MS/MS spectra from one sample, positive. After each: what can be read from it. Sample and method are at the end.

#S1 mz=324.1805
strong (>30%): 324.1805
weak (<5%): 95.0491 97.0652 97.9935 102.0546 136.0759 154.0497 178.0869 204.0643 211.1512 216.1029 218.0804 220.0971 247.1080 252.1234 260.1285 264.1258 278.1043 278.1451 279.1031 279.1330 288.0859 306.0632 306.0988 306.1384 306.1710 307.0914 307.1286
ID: Tentative composition C17H26NO5+. A better scan would help confirm this. It comes off at 1.8 min.

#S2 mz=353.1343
strong (>30%): 335.1241 [C16H19N2O6+ (loss of H2O)] 353.1347 [precursor]
medium (5-30%): 289.1169 [C15H17N2O4+ (loss of CH2O2 + H2O)] 307.1285 [C15H19N2O5+ (loss of CH2O2)] 317.1111 335.0846 335.1628 336.1136
weak (<5%): 99.0442 [C5H7O2+] 112.0762 [C6H10NO+] 113.9621 138.0919 [C8H12NO+] 139.0388 [C7H7O3+] 175.0760 [C11H11O2+ (loss of C5H10N2O5)] 178.0487 211.0766 215.0703 [C13H11O3+ (loss of C3H10N2O4)] 216.1833 241.0710 [C11H13O6+ (loss of C5H8N2O)] 246.1135 [C14H16NO3+ (loss of C2H5NO4)] 261.1243 [C14H17N2O3+ (loss of C2H4O4)] 263.1383 [C14H19N2O3+ (loss of C2H2O4)] 272.0930 [C15H14NO4+ (loss of CH7NO3)] 273.1243 [C15H17N2O3+ (loss of CH4O4)] 279.0979 [C13H15N2O5+ (loss of C3H6O2)] 290.1037 [C15H16NO5+ (loss of CH5NO2)] 291.1331 [C15H19N2O4+ (loss of CH2O3)] 293.1132 [C14H17N2O5+ (loss of C2H4O2)] 307.0906 318.0988 [C16H16NO6+ (loss of H2O + NH3)] 318.1383
ID: Tentative composition C16H21N2O7+. Estimated probability 0.75. It comes off at 1.8 min.

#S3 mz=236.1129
strong (>30%): 159.0652 [C7H11O4+ (loss of C2H7NO2)]
medium (5-30%): 136.0619 190.0861 218.0821 218.1175
weak (<5%): 190.1224
ID: [M+NH4]+ of C9H14O6, probably triacetin, CC(=O)OCC(COC(C)=O)OC(C)=O. Estimated probability 0.80. It comes off at 1.8 min.
Chance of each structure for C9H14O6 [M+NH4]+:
  80% triacetin, CC(=O)OCC(COC(C)=O)OC(C)=O
  4% 1,1-diacetyloxypropan-2-yl acetate, CC(=O)OC(C)C(OC(C)=O)OC(C)=O
  16% something else

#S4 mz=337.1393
strong (>30%): 337.1398 [precursor]
medium (5-30%): 291.1338 [C15H19N2O4+ (loss of CH2O2)] 319.0914 319.1284 [C16H19N2O5+ (loss of H2O)] 319.1644
weak (<5%): 97.0647 [C6H9O+] 98.0605 [C5H8NO+] 99.0442 [C5H7O2+] 101.0596 [C5H9O2+] 110.0600 [C6H8NO+] 111.0441 [C6H7O2+] 113.0593 [C6H9O2+] 126.0549 [C6H8NO2+] 136.0757 [C8H10NO+] 137.0593 [C8H9O2+] 138.0916 [C8H12NO+ (loss of C8H9NO5)] 139.0386 [C7H7O3+ (loss of C9H14N2O3)] 152.0704 [C8H10NO2+ (loss of C8H11NO4)] 157.1022 162.8548 169.0494 [C8H9O4+ (loss of C8H12N2O2)] 189.0909 [C12H13O2+ (loss of C4H8N2O4)] 195.1154 205.0981 [C11H13N2O2+ (loss of C5H8O4)] 218.0801 [C12H12NO3+ (loss of C4H9NO3)] 230.1177 [C14H16NO2+ (loss of C2H5NO4)] 241.0983 [C14H13N2O2+ (loss of C2H8O4)] 259.1074 [C14H15N2O3+ (loss of C2H6O3)] 273.1229 [C15H17N2O3+ (loss of CH2O2 + H2O)] 275.1412 277.1181 [C14H17N2O4+ (loss of C2H4O2)] 291.0977 [C14H15N2O5+ (loss of C2H6O)] 292.1207 301.1173 [C16H17N2O4+ (loss of 2 H2O)] 302.1019 [C16H16NO5+ (loss of H2O + NH3)] 320.1176
ID: C16H21N2O6+; most likely C16H20N2O6 as [M+H]+. No structure assigned. Estimated probability 0.85. It comes off at 1.8 min.

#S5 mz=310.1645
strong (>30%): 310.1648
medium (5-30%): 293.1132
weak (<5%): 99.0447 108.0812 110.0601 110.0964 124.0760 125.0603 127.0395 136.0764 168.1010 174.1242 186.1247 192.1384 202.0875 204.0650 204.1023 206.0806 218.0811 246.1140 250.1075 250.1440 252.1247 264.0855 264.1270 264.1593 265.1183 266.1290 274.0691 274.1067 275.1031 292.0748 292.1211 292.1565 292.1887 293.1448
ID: Tentative composition C16H24NO5+. Another ion of the same compound would help confirm this. It comes off at 1.9 min.

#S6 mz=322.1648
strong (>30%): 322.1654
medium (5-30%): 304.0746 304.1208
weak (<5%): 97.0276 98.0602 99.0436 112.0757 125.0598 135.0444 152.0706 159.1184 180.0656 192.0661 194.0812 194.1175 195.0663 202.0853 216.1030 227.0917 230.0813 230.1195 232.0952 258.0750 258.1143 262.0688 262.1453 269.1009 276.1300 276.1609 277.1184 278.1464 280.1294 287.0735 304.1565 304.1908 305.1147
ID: Tentative composition C17H24NO5+. It comes off at 1.9 min.

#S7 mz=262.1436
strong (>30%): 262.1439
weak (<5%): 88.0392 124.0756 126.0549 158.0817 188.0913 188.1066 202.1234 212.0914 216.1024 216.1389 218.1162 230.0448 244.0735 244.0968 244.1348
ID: Ion formula C15H20NO3+; adduct and structure open. It comes off at 1.9 min.

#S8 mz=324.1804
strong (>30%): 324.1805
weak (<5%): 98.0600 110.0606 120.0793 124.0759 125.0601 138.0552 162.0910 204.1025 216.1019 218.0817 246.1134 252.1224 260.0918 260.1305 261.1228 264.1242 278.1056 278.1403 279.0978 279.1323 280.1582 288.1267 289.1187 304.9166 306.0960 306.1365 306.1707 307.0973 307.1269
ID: Tentative composition C17H26NO5+. A better scan would help confirm this. It comes off at 1.9 min.

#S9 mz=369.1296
strong (>30%): 305.1082 333.1045 351.1186 [C16H19N2O7+ (loss of H2O)] 351.1573 352.1041 [C16H18NO8+ (loss of NH3)] 369.1279 [precursor]
medium (5-30%): 98.0602 [C5H8NO+] 110.0599 [C6H8NO+] 124.0753 [C7H10NO+] 137.0601 [C8H9O2+] 150.0918 [C9H12NO+] 152.0704 [C8H10NO2+] 159.0804 [C11H11O+] 199.0736 203.0694 [C12H11O3+ (loss of C4H10N2O5)] 217.0856 [C13H13O3+ (loss of C3H8N2O5)] 227.1056 [C15H15O2+ (loss of CH6N2O6)] 245.0804 [C14H13O4+ (loss of C2H8N2O4)] 259.1040 263.0990 278.1030 [C14H16NO5+ (loss of C2H5NO3)] 289.1189 [C15H17N2O4+ (loss of CH4O4)] 291.0979 [C14H15N2O5+ (loss of C2H6O3)] 306.0974 [C15H16NO6+ (loss of CH5NO2)] 307.0936 [C14H15N2O6+ (loss of C2H6O2)] 307.1281 [C15H19N2O5+ (loss of CH2O3)] 315.0894 323.0815 323.1234 [C15H19N2O6+ (loss of CH2O2)] 323.1607 324.1126 333.0671 334.0916 [C16H16NO7+ (loss of H2O + NH3)] 337.1029 [C15H17N2O7+ (loss of CH4O)] 351.0786 352.1455
ID: C16H21N2O8+; most likely C16H20N2O8 as [M+H]+. No structure assigned. A better scan would help confirm this. Estimated probability 0.78. It comes off at 1.9 min.

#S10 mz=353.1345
strong (>30%): 335.1237 [C16H19N2O6+ (loss of H2O)] 353.1349 [precursor]
medium (5-30%): 289.1148 [C12H19NO7+•] 291.1353 [C15H19N2O4+ (loss of CH2O3)] 307.0934 [C14H15N2O6+ (loss of C2H6O)] 307.1283 [C15H19N2O5+ (loss of CH2O2)] 308.1130 [C15H18NO6+ (loss of CH3NO)] 317.1090 321.1082 [C15H17N2O6+ (loss of CH4O)] 335.0856 335.1608 336.1086 [C16H18NO7+ (loss of NH3)]
weak (<5%): 109.0646 [C7H9O+] 110.0605 [C6H8NO+] 138.0921 [C8H12NO+] 147.0803 [C10H11O+] 168.0646 [C8H10NO3+ (loss of C8H11NO4)] 190.0860 [C11H12NO2+ (loss of C5H9NO5)] 199.1127 [C14H15O+ (loss of C2H6N2O6)] 204.1018 [C12H14NO2+ (loss of C4H7NO5)] 227.1056 [C15H15O2+ (loss of CH6N2O5)] 246.1117 [C14H16NO3+ (loss of C2H5NO4)] 261.0766 [C14H13O5+ (loss of C2H8N2O2)] 263.1055 263.1391 [C14H19N2O3+ (loss of C2H2O4)] 271.0984 273.1237 [C15H17N2O3+ (loss of CH4O4)] 275.0998 290.1021 [C15H16NO5+ (loss of CH5NO2)] 293.1139 [C14H17N2O5+ (loss of C2H4O2)] 294.0975 [C14H16NO6+ (loss of C2H5NO)] 303.9846 304.7032 309.1444 [C15H21N2O5+ (loss of CO2)] 317.0739 318.0974 [C16H16NO6+ (loss of H2O + NH3)]
ID: Tentative composition C16H21N2O7+. Estimated probability 0.75. It comes off at 1.9 min.

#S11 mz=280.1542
strong (>30%): 280.1544 [precursor]
weak (<5%): 134.0967 [C9H12N+ (loss of C6H10O4)] 150.0908 [C9H12NO+ (loss of C6H10O3)] 164.0706 [C9H10NO2+ (loss of C6H12O2)] 165.0655 174.0916 [C11H12NO+ (loss of C4H10O3)] 176.1072 [C11H14NO+ (loss of C4H8O3)] 178.0866 [C10H12NO2+ (loss of C5H10O2)] 178.1218 [C11H16NO+ (loss of C4H6O3)] 182.1181 [C10H16NO2+ (loss of C5H6O2)] 188.1064 [C12H14NO+ (loss of C3H8O3)] 190.0860 [C11H12NO2+ (loss of C4H10O2)] 190.1221 [C12H16NO+ (loss of C3H6O3)] 192.1024 [C11H14NO2+ (loss of C4H8O2)] 194.1179 [C11H16NO2+ (loss of C4H6O2)] 216.1017 [C13H14NO2+ (loss of C2H8O2)] 216.1385 [C14H18NO+ (loss of CH2O2 + H2O)] 220.0983 220.1339 [C13H18NO2+ (loss of C2H4O2)] 234.0752 234.1128 [C13H16NO3+ (loss of C2H6O)] 234.1483 [C14H20NO2+ (loss of CH2O2)] 235.1448 244.1349 262.0697 262.1053 262.1453 262.1809 263.1026 263.1395
ID: Tentative composition C15H22NO4+. Estimated probability 0.80. It comes off at 1.9 min.

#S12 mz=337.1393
strong (>30%): 337.1400 [precursor]
medium (5-30%): 291.1331 [C15H19N2O4+ (loss of CH2O2)] 319.0916 319.1291 [C16H19N2O5+ (loss of H2O)] 319.1649 320.1174
weak (<5%): 83.0492 [C5H7O+] 85.0284 [C4H5O2+] 110.0603 [C6H8NO+] 131.0848 [C10H11+] 136.0754 [C8H10NO+] 152.1069 [C9H14NO+ (loss of C7H7NO5)] 171.0814 [C12H11O+ (loss of C4H10N2O5)] 175.0757 [C11H11O2+ (loss of C5H10N2O4)] 185.0939 205.0994 230.0816 [C13H12NO3+ (loss of C3H9NO3)] 232.0970 [C13H14NO3+ (loss of C3H7NO3)] 241.0969 [C14H13N2O2+ (loss of C2H8O4)] 247.1087 [C13H15N2O3+ (loss of C3H6O3)] 259.1449 [C15H19N2O2+ (loss of CH2O4)] 273.0899 273.1222 [C15H17N2O3+ (loss of CH2O2 + H2O)] 274.0717 [C14H12NO5+ (loss of C2H9NO)] 274.1054 275.1021 [C14H15N2O4+ (loss of C2H6O2)] 275.1396 [C15H19N2O3+ (loss of CH2O3)] 276.0871 [C14H14NO5+ (loss of C2H7NO)] 277.1170 [C14H17N2O4+ (loss of C2H4O2)] 291.0974 [C14H15N2O5+ (loss of C2H6O)] 292.1173 [C15H18NO5+ (loss of CH3NO)] 293.1152 293.1485 [C15H21N2O4+ (loss of CO2)] 295.1015 301.0802 301.1173 [C16H17N2O4+ (loss of 2 H2O)]
ID: Tentative composition C16H21N2O6+. A better scan would help confirm this. Estimated probability 0.83. It comes off at 1.9 min.

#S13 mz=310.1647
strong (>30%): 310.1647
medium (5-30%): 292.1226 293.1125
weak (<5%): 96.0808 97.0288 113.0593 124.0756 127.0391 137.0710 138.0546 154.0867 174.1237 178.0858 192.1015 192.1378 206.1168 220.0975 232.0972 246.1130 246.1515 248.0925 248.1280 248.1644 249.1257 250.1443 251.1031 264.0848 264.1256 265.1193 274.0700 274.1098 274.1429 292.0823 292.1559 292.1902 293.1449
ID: Tentative composition C16H24NO5+. Another ion of the same compound would help confirm this. It comes off at 2.0 min.

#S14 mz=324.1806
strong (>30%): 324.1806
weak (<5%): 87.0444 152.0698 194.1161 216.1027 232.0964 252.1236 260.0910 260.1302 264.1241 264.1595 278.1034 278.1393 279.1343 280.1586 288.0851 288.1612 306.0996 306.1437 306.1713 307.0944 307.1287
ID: Tentative composition C17H26NO5+. A better scan would help confirm this. It comes off at 2.0 min.

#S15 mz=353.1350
strong (>30%): 335.1232 [C16H19N2O6+ (loss of H2O)] 353.1340 [precursor]
medium (5-30%): 289.1155 [C12H19NO7+•] 307.1277 [C15H19N2O5+ (loss of CH2O2)] 317.1109 335.0837 335.1624 336.1057
weak (<5%): 85.0282 [C4H5O2+] 124.0758 [C7H10NO+] 127.0381 [C6H7O3+] 136.0753 [C8H10NO+] 137.0599 [C8H9O2+] 175.0748 [C11H11O2+ (loss of C5H10N2O5)] 175.1133 189.0906 [C12H13O2+ (loss of C4H8N2O5)] 201.0913 [C13H13O2+ (loss of C3H8N2O5)] 205.0846 206.1190 215.0699 [C13H11O3+ (loss of C3H10N2O4)] 241.0716 [C11H13O6+ (loss of C5H8N2O)] 246.1131 [C14H16NO3+ (loss of C2H5NO4)] 263.1375 272.0918 [C15H14NO4+ (loss of CH7NO3)] 274.1059 275.1035 [C14H15N2O4+ (loss of C2H6O3)] 289.0801 290.1051 291.1331 [C15H19N2O4+ (loss of CH2O3)] 292.1182 [C15H18NO5+ (loss of CH3NO2)] 293.1119 [C14H17N2O5+ (loss of C2H4O2)] 307.0909 [C14H15N2O6+ (loss of C2H6O)] 308.1123 [C15H18NO6+ (loss of CH3NO)] 309.1443 [C15H21N2O5+ (loss of CO2)] 318.0998 321.1077 [C15H17N2O6+ (loss of CH4O)]
ID: Tentative composition C16H21N2O7+. Estimated probability 0.60. It comes off at 2.0 min.

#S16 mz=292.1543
strong (>30%): 292.1552 [precursor]
weak (<5%): 113.0600 [C6H9O2+ (loss of C10H13NO2)] 136.0762 [C8H10NO+ (loss of C8H12O3)] 204.1015 [C12H14NO2+ (loss of C4H8O2)] 218.1172 [C13H16NO2+ (loss of C3H6O2)] 228.1007 [C14H14NO2+ (loss of C2H8O2)] 230.1179 [C14H16NO2+ (loss of C2H6O2)] 230.1542 [C15H20NO+ (loss of CH2O3)] 232.0980 [C13H14NO3+ (loss of C3H8O)] 232.1333 [C14H18NO2+ (loss of C2H4O2)] 246.1134 [C14H16NO3+ (loss of C2H6O)] 246.1489 [C15H20NO2+ (loss of CH2O2)] 248.1272 [C14H18NO3+ (loss of C2H4O)] 256.1341 [C16H18NO2+ (loss of 2 H2O)] 257.1006 264.1234 [C14H18NO4+ (loss of C2H4)] 274.1086 274.1449 [C16H20NO3+ (loss of H2O)] 275.1047 275.1395
ID: Ion formula C16H22NO4+; adduct and structure open. Estimated probability 1.00. It comes off at 2.0 min.

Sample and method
Source given for the study: environmental samples
Mass spectrometer: Q Exactive
Study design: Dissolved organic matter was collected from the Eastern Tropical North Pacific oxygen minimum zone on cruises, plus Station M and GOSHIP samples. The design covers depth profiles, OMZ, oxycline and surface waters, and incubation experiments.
Extract: solid phase extraction (PPL), methanol
Method: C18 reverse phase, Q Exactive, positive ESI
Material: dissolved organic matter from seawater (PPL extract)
Project: Lab ETNP 2017 and 2018
